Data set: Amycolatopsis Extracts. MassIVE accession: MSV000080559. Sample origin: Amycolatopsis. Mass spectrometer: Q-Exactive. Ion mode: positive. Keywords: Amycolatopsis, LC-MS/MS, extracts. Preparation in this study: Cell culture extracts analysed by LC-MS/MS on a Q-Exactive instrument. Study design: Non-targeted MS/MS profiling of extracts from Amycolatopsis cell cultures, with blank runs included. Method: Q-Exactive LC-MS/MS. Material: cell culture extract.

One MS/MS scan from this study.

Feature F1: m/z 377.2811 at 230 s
107.0857 ... 221 [C8H11+], 116.0708 ... 738 [C5H10NO2+],
149.1328 ... 230 [C11H17+], 163.1483 ... 857 [C12H19+],
215.1395 ... 432 [C10H19N2O3+], 229.1550 ... 193 [C11H21N2O3+],
234.1857 ... 420 [C15H24NO+], 246.1853 ... 999 [C16H24NO+],
257.1287 ... 207, 377.2809 ... 934 [C22H37N2O3+ (precursor)]
Which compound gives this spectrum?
Ion C22H37N2O3+, likely [M+H]+ of C22H36N2O3; structure open.
Chance of each structure: CCOC(=O)N1CCN(CC(O)COCCC23CC4CC(CC(C4)C2)C3)CC1 as [M+H-H2O]+ 0.14; CCN(CC(=O)O)C1CCN(C(=O)C23CC4CC(C)(CC(C)(C4)C2)C3)CC1 as [M+H]+ 0.03; none of these 0.83
